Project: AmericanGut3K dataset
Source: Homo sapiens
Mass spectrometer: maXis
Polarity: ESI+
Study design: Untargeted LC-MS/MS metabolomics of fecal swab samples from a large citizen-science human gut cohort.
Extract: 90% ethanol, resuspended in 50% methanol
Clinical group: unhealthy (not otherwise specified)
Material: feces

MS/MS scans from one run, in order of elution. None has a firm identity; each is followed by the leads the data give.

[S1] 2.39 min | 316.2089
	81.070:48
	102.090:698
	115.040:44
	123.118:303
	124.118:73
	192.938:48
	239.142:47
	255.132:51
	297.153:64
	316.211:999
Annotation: By mass alone: 115.040 C5H7O3+, 81.070 C6H9+. No confident formula. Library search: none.

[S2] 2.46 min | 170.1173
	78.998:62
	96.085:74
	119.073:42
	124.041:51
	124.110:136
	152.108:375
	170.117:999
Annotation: C9H16NO2+; most likely C9H15NO2 as [M+H]+. No structure assigned. This scan alone may not settle the call. Confidence 0.71.
Annotated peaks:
- 170.117: precursor
- 152.108: C9H14NO+ loss of H2O
- 119.073: C8H9N+•

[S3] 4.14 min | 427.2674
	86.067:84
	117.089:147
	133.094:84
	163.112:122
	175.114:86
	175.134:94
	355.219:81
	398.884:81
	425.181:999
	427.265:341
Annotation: By mass alone: 163.112 C11H15O+. No confident formula. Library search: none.

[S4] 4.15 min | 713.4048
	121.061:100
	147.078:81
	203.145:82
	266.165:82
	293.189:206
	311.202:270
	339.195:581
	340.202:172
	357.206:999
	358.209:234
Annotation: Tentative composition C44H57O8+. This ion alone may not settle the call. Confidence 0.82.
Annotated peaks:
- 357.206: C22H29O4+
- 340.202: C22H28O3+•
- 339.195: C22H27O3+
- 293.189: C21H25O+

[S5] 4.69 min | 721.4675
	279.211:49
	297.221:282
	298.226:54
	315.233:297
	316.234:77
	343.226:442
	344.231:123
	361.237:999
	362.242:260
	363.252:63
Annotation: Tentative composition C44H65O8+. Confidence 0.51.
Annotated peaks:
- 363.252: C22H35O4+
- 361.237: C22H33O4+
- 343.226: C22H31O3+
- 315.233: C21H31O2+
- 297.221: C21H29O+
- 279.211: C21H27+

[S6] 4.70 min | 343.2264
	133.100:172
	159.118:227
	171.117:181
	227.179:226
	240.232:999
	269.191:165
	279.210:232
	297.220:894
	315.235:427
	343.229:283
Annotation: The ion is C22H31O3+.

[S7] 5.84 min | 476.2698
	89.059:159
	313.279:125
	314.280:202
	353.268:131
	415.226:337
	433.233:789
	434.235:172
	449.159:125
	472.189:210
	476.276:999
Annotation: By mass alone: 89.059 C4H9O2+. Possible markers: 89.059 (polyethylene glycol unit). No confident formula. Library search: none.

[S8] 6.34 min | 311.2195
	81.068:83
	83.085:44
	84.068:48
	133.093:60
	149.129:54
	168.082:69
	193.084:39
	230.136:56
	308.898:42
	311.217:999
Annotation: Tentative composition C16H32NaO4+. This scan alone may not settle the call.

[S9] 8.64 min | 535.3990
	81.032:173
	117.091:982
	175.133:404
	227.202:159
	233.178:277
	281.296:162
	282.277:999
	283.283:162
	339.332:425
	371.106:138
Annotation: By mass alone: 117.091 C6H13O2+. No confident formula. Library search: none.

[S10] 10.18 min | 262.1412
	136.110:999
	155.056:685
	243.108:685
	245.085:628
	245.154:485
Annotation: C13H21NNaO3+; most likely C13H21NO3 as [M+Na]+. No structure assigned.

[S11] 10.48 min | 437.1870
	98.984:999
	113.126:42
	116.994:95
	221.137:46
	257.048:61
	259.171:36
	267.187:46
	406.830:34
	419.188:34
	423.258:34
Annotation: Formula candidates: C18H34N2O6PS+ (70% of fragment height). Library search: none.
